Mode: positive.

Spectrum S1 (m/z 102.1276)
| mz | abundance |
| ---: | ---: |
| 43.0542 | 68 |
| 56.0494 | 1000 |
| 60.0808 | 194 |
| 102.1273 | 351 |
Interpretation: Likely formula C6H15N ([M+H]+, ion C6H16N+). The spectrum may be mixed. Eluted at 0.7 min. Energy setting: 50.

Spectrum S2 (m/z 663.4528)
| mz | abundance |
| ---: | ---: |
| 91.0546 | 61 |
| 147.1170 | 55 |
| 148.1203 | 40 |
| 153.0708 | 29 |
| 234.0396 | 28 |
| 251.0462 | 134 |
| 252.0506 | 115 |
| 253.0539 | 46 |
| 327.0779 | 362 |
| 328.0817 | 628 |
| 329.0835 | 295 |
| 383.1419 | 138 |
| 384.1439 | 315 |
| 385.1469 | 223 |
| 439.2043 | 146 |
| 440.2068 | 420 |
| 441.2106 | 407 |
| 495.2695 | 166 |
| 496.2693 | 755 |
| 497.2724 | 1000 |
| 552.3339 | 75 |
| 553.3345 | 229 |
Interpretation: Likely formula C42H63O4P ([M+H]+, ion C42H64O4P+). Much of the strong signal is not assigned to this ion. Eluted at 0.7 min. Energy setting: 50.

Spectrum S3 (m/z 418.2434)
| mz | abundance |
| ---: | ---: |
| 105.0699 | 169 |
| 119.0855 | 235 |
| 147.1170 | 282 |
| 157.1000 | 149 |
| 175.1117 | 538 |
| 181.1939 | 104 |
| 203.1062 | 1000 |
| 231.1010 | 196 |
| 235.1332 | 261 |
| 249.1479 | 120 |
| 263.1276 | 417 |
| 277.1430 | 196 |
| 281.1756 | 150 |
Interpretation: Likely formula C20H32O8 ([M+NH4]+, ion C20H36NO8+). Confidence 0.81. Eluted at 0.7 min. Energy setting: 50.
Peak formulas, by exact mass: m/z 105.0699 C8H9+; m/z 119.0855 C9H11+; m/z 147.1170 C11H15+; m/z 175.1117 C12H15O+; m/z 203.1062 C13H15O2+

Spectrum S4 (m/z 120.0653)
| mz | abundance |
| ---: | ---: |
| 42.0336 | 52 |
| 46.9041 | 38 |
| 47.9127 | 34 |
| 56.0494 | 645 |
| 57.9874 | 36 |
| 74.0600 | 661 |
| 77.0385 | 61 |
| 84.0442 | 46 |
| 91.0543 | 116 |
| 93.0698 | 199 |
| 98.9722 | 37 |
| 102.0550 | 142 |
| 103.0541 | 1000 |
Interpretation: The ion is C4H10NO3+. Likely class: Carboxylic acids and derivatives. Confidence 1.00. Eluted at 0.7 min. Energy setting: 50.
Peak formulas, by exact mass: m/z 42.0336 C2H4N+ (C2H6O3 lost); m/z 56.0494 C3H6N+ (CH2O2 + H2O lost); m/z 74.0600 C3H8NO+ (CH2O2 lost); m/z 84.0442 C4H6NO+ (2 H2O lost); m/z 102.0550 C4H8NO2+ (H2O lost)

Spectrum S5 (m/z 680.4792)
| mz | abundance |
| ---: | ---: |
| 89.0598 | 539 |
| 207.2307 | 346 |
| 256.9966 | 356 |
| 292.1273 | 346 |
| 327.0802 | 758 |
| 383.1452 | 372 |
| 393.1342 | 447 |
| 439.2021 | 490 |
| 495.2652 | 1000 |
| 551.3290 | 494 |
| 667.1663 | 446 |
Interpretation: The ion is C42H67NO4P+. Another ion of the same compound would help confirm this. Eluted at 0.8 min. Energy setting: 50.

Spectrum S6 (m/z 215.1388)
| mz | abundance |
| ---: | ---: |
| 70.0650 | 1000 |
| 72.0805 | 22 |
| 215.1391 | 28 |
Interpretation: [M+H]+ of C10H18N2O3; probably H-Pro-Val-OH, CC(C)C(NC(=O)C1CCCN1)C(=O)O or a near isomer. Likely class: Carboxylic acids and derivatives. Confidence 0.78. Eluted at 0.8 min. Energy setting: 50.
Peak formulas, by exact mass: m/z 70.0650 C4H8N+; m/z 215.1391 C10H19N2O3+ (precursor)
Possible structures for C10H18N2O3 [M+H]+ (probability): H-Pro-Val-OH, CC(C)C(NC(=O)C1CCCN1)C(=O)O (78%); not listed (22%)

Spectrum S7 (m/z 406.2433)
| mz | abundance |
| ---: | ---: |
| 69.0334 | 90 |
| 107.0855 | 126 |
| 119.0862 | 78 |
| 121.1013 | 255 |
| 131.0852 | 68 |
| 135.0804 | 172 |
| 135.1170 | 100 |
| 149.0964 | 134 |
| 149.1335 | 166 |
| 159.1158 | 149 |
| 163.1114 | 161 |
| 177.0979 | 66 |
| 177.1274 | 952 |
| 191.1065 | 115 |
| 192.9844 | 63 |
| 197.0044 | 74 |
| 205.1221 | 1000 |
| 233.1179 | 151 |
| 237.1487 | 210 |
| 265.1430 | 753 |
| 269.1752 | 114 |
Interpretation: Likely formula C19H32O8 ([M+NH4]+, ion C19H36NO8+). Likely class: Carboxylic acids and derivatives. Confidence 0.76. Eluted at 0.8 min. Energy setting: 50.
Peak formulas, by exact mass: m/z 69.0334 C4H5O+; m/z 107.0855 C8H11+; m/z 119.0862 C9H11+; m/z 121.1013 C9H13+; m/z 131.0852 C10H11+; m/z 135.0804 C9H11O+; m/z 135.1170 C10H15+; m/z 149.0964 C10H13O+; m/z 159.1158 C12H15+; m/z 163.1114 C11H15O+; m/z 177.1274 C12H17O+; m/z 191.1065 C12H15O2+; m/z 205.1221 C13H17O2+; m/z 269.1752 C15H25O4+

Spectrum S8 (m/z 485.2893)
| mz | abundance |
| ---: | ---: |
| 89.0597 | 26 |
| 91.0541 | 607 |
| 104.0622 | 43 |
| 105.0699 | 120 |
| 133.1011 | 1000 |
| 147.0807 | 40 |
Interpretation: Likely CCCc1ccc(C2OC(C(O)CO)C3OC(c4ccc(CCC)cc4)OC(CCC)C3O2)cc1 (C29H40O6, [M+H]+). Likely class: Benzene and substituted derivatives. Confidence 0.87. Eluted at 0.8 min. Energy setting: 50.
Peak formulas, by exact mass: m/z 91.0541 C7H7+ benzyl/tropylium; m/z 105.0699 C8H9+; m/z 133.1011 C10H13+; m/z 147.0807 C10H11O+
Possible structures for C29H40O6 [M+H]+ (probability): CCCc1ccc(C2OC(C(O)CO)C3OC(c4ccc(CCC)cc4)OC(CCC)C3O2)cc1 (87%); not listed (13%)

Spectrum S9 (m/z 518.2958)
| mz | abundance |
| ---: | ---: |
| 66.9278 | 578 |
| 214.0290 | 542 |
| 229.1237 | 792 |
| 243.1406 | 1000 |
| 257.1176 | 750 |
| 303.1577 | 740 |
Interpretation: Tentative composition C25H44NO10+. This scan alone may not settle the call. Eluted at 0.8 min. Energy setting: 50.

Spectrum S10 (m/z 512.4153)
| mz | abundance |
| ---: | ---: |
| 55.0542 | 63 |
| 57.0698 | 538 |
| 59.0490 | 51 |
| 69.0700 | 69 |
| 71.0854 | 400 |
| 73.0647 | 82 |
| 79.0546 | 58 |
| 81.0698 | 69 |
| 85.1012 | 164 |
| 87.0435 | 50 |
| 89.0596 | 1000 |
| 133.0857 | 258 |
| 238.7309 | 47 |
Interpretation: [M+NH4]+ of C26H54O8; a weak lead is Dodecylheptaglycol, CCCCCCCCCCCCOCCOCCOCCOCCOCCOCCOCCO or something close to it. Likely class: Organooxygen compounds. Confidence 0.52. Eluted at 0.8 min. Energy setting: 50.
Peak formulas, by exact mass: m/z 55.0542 C4H7+; m/z 57.0698 C4H9+; m/z 59.0490 C3H7O+; m/z 69.0700 C5H9+; m/z 71.0854 C5H11+; m/z 73.0647 C4H9O+; m/z 79.0546 C6H7+; m/z 81.0698 C6H9+; m/z 85.1012 C6H13+; m/z 87.0435 C4H7O2+; m/z 89.0596 C4H9O2+; m/z 133.0857 C6H13O3+
Possible structures for C26H54O8 [M+NH4]+ (probability): Dodecylheptaglycol, CCCCCCCCCCCCOCCOCCOCCOCCOCCOCCOCCO (52%); not listed (48%)

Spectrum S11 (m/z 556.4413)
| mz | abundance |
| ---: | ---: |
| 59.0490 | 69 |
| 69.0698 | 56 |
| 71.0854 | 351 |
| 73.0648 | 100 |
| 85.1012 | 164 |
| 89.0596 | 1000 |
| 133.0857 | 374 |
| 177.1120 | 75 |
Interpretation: [M+NH4]+ of C28H58O9; probably Octaethylene glycol monododecyl ether, CCCCCCCCCCCCOCCOCCOCCOCCOCCOCCOCCOCCO or a near isomer. Likely class: Organooxygen compounds. Confidence 0.73. Eluted at 0.8 min. Energy setting: 50.
Peak formulas, by exact mass: m/z 59.0490 C3H7O+; m/z 69.0698 C5H9+; m/z 71.0854 C5H11+; m/z 73.0648 C4H9O+; m/z 85.1012 C6H13+; m/z 89.0596 C4H9O2+; m/z 133.0857 C6H13O3+; m/z 177.1120 C8H17O4+
Possible structures for C28H58O9 [M+NH4]+ (probability): Octaethylene glycol monododecyl ether, CCCCCCCCCCCCOCCOCCOCCOCCOCCOCCOCCOCCO (73%); not listed (27%)

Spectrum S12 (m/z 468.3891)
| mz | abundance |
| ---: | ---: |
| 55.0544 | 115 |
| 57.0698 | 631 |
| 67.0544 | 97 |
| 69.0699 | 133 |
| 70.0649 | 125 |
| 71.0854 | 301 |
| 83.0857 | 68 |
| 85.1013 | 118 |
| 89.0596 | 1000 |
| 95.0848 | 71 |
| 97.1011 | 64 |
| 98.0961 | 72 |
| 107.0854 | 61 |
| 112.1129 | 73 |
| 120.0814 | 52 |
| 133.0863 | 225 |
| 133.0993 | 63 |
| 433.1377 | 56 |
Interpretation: Likely formula C24H50O7 ([M+NH4]+, ion C24H54NO7+). Confidence 0.76. Eluted at 0.8 min. Energy setting: 50.
Peak formulas, by exact mass: m/z 55.0544 C4H7+; m/z 57.0698 C4H9+; m/z 67.0544 C5H7+; m/z 69.0699 C5H9+; m/z 71.0854 C5H11+; m/z 83.0857 C6H11+; m/z 85.1013 C6H13+; m/z 95.0848 C7H11+; m/z 97.1011 C7H13+; m/z 107.0854 C8H11+
Possible structures for C24H50O7 [M+NH4]+ (probability): Hexaethylene glycol monododecyl ether, CCCCCCCCCCCCOCCOCCOCCOCCOCCOCCO (49%); not listed (51%)

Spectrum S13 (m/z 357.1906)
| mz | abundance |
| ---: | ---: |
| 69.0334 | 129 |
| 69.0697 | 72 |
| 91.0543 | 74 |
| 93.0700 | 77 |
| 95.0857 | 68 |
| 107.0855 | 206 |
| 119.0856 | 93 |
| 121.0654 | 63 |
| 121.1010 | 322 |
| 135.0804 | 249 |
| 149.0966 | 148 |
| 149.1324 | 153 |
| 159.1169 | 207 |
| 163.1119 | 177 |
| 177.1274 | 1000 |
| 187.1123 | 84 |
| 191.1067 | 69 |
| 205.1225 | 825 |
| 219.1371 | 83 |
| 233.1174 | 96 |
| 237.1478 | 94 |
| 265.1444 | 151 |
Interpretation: Likely formula C18H28O7 ([M+H]+, ion C18H29O7+). Confidence 0.85. Eluted at 0.8 min. Energy setting: 50.
Peak formulas, by exact mass: m/z 69.0334 C4H5O+; m/z 69.0697 C5H9+; m/z 91.0543 C7H7+; m/z 93.0700 C7H9+; m/z 95.0857 C7H11+; m/z 107.0855 C8H11+; m/z 119.0856 C9H11+; m/z 121.0654 C8H9O+; m/z 121.1010 C9H13+; m/z 135.0804 C9H11O+; m/z 149.0966 C10H13O+; m/z 149.1324 C11H17+; m/z 159.1169 C12H15+; m/z 163.1119 C11H15O+; m/z 177.1274 C12H17O+; m/z 187.1123 C13H15O+; m/z 191.1067 C12H15O2+; m/z 205.1225 C13H17O2+; m/z 219.1371 C14H19O2+; m/z 237.1478 C14H21O3+

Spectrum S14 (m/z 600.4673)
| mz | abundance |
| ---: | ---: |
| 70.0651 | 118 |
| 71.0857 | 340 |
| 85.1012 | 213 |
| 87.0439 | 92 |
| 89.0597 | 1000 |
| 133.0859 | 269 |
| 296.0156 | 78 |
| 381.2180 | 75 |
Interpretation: [M+NH4]+ of C30H62O10; probably Polidocanol, CCCCCCCCCCCCOCCOCCOCCOCCOCCOCCOCCOCCOCCO or a near isomer. Likely class: Organooxygen compounds. Confidence 0.74. Eluted at 0.8 min. Energy setting: 50.
Peak formulas, by exact mass: m/z 71.0857 C5H11+; m/z 85.1012 C6H13+; m/z 87.0439 C4H7O2+; m/z 89.0597 C4H9O2+; m/z 133.0859 C6H13O3+
Possible structures for C30H62O10 [M+NH4]+ (probability): Polidocanol, CCCCCCCCCCCCOCCOCCOCCOCCOCCOCCOCCOCCOCCO (74%); not listed (26%)

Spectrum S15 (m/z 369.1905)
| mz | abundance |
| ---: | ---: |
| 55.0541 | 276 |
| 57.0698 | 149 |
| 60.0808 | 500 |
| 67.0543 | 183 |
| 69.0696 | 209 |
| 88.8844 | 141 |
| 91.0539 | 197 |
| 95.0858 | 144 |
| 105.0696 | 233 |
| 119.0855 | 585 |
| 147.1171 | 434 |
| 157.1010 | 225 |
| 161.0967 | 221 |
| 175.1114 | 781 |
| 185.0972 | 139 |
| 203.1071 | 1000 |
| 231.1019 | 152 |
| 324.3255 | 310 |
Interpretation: Likely formula C19H28O7 ([M+H]+, ion C19H29O7+). This scan alone may not settle the call. Confidence 0.87. Eluted at 0.8 min. Energy setting: 50.
Peak formulas, by exact mass: m/z 55.0541 C4H7+; m/z 57.0698 C4H9+; m/z 67.0543 C5H7+; m/z 69.0696 C5H9+; m/z 91.0539 C7H7+; m/z 95.0858 C7H11+; m/z 105.0696 C8H9+; m/z 119.0855 C9H11+; m/z 147.1171 C11H15+; m/z 157.1010 C12H13+; m/z 161.0967 C11H13O+; m/z 175.1114 C12H15O+; m/z 203.1071 C13H15O2+

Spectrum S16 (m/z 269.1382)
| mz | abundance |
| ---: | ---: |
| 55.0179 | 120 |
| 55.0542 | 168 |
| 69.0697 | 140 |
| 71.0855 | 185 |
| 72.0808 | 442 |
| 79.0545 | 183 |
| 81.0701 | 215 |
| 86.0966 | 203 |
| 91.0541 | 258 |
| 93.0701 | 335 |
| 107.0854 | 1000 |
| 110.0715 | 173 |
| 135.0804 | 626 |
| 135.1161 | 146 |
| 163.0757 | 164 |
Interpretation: Precursor loses C6H10O5 to 107.0854. Fragments with one fitting formula: 135.0804 C9H11O+, 110.0715 C5H8N3+, 107.0854 C8H11+, 93.0701 C7H9+, 91.0541 C7H7+, 86.0966 C5H12N+, 81.0701 C6H9+, 79.0545 C6H7+, 72.0808 C4H10N+, 71.0855 C5H11+, 69.0697 C5H9+, 55.0542 C4H7+, 55.0179 C3H3O+. Formula: undetermined. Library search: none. Eluted at 0.8 min. Energy setting: 50.

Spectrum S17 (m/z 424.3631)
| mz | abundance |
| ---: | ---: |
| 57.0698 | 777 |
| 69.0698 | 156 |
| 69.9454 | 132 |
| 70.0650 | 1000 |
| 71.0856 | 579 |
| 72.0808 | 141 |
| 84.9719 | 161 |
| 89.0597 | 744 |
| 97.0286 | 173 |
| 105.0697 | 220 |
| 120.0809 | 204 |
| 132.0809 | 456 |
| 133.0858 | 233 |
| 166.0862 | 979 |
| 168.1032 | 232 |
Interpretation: Tentative composition C22H50NO6+. Likely class: Organooxygen compounds. This scan alone may not settle the call. Confidence 0.81. Eluted at 0.8 min. Energy setting: 50.
Peak formulas, by exact mass: m/z 57.0698 C4H9+; m/z 69.0698 C5H9+; m/z 71.0856 C5H11+; m/z 97.0286 C5H5O2+; m/z 105.0697 C8H9+

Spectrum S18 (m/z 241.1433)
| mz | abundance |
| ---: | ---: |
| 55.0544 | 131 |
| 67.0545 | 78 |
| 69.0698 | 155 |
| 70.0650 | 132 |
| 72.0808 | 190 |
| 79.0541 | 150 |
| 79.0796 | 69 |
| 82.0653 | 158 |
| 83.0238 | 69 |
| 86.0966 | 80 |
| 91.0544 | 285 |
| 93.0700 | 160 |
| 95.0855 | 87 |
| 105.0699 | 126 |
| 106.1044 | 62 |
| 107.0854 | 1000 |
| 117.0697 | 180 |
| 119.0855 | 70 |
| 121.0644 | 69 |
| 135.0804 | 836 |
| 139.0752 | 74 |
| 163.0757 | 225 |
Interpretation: Fragments with one fitting formula: 139.0752 C8H11O2+, 135.0804 C9H11O+, 121.0644 C8H9O+, 119.0855 C9H11+, 107.0854 C8H11+, 105.0699 C8H9+, 95.0855 C7H11+, 93.0700 C7H9+, 91.0544 C7H7+, 86.0966 C5H12N+, 82.0653 C5H8N+, 79.0541 C6H7+, 72.0808 C4H10N+, 70.0650 C4H8N+, 69.0698 C5H9+, 67.0545 C5H7+, 55.0544 C4H7+. Formula: undetermined. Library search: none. Eluted at 0.8 min. Energy setting: 50.

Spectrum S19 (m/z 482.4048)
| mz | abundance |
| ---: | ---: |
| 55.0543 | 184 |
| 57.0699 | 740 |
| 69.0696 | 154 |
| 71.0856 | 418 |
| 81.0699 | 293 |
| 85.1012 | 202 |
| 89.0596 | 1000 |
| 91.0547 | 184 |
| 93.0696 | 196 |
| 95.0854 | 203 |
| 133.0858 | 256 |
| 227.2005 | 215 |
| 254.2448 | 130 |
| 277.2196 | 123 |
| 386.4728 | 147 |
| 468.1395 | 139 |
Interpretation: [M+NH4]+ of C25H52O7; a weak lead is CCCCCCCCCCCCCOCCOCCOCCOCCOCCOCCO or something close to it. Likely class: Organooxygen compounds. Confidence 0.51. Eluted at 0.8 min. Energy setting: 50.
Peak formulas, by exact mass: m/z 55.0543 C4H7+; m/z 57.0699 C4H9+; m/z 69.0696 C5H9+; m/z 71.0856 C5H11+; m/z 81.0699 C6H9+; m/z 85.1012 C6H13+; m/z 91.0547 C7H7+; m/z 93.0696 C7H9+; m/z 95.0854 C7H11+; m/z 227.2005 C14H27O2+
Possible structures for C25H52O7 [M+NH4]+ (probability): CCCCCCCCCCCCCOCCOCCOCCOCCOCCOCCO (37%); CC(C)CCCCCCCCCCOCCOCCOCCOCCOCCOCCO (5%); not listed (58%)

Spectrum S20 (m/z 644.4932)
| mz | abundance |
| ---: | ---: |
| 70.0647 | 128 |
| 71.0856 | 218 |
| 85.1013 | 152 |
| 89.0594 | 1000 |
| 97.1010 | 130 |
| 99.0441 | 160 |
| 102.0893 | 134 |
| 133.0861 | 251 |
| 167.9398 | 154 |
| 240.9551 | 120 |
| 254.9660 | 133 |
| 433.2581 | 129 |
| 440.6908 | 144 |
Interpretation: [M+NH4]+ of C32H66O11; a weak lead is CCCCCCCCCCCCOCCOCCOCCOCCOCCOCCOCCOCCOCCOCCO or something close to it. Likely class: Organooxygen compounds. Confidence 0.57. Eluted at 0.8 min. Energy setting: 50.
Peak formulas, by exact mass: m/z 71.0856 C5H11+; m/z 85.1013 C6H13+; m/z 89.0594 C4H9O2+; m/z 97.1010 C7H13+; m/z 99.0441 C5H7O2+; m/z 133.0861 C6H13O3+
Possible structures for C32H66O11 [M+NH4]+ (probability): CCCCCCCCCCCCOCCOCCOCCOCCOCCOCCOCCOCCOCCOCCO (57%); not listed (43%)

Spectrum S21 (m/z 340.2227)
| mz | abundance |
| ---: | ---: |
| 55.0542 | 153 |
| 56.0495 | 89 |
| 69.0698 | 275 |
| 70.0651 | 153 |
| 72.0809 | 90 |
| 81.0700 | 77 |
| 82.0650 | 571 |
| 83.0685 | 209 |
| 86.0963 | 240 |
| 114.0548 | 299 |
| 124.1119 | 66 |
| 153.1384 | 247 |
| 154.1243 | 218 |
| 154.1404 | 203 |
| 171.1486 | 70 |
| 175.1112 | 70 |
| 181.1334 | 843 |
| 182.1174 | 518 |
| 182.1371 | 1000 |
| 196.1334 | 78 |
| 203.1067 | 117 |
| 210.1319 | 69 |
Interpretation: Likely formula C17H29N3O4 ([M+H]+, ion C17H30N3O4+). This scan alone may not settle the call. Confidence 0.90. Eluted at 0.8 min. Energy setting: 50.
Peak formulas, by exact mass: m/z 55.0542 C4H7+; m/z 56.0495 C3H6N+; m/z 69.0698 C5H9+; m/z 70.0651 C4H8N+; m/z 72.0809 C4H10N+; m/z 81.0700 C6H9+; m/z 82.0650 C5H8N+; m/z 86.0963 C5H12N+; m/z 114.0548 C5H8NO2+; m/z 124.1119 C8H14N+; m/z 153.1384 C9H17N2+; m/z 171.1486 C9H19N2O+; m/z 175.1112 C12H15O+; m/z 181.1334 C10H17N2O+; m/z 182.1174 C10H16NO2+; m/z 196.1334 C11H18NO2+

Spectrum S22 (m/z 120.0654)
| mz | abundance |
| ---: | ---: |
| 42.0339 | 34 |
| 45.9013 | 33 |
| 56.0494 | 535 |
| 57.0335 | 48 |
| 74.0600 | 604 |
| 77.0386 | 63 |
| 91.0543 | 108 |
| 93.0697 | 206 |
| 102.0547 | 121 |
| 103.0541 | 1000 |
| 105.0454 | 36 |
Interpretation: The ion is C4H10NO3+. Eluted at 0.8 min. Energy setting: 50.

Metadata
Source: Escherichia coli
Acquired on: Thermo Orbitrap Exploris 240
Material: culture supernatant
Time: 4 h
Dose: 4x MIC
Strain: clinical isolate
Project: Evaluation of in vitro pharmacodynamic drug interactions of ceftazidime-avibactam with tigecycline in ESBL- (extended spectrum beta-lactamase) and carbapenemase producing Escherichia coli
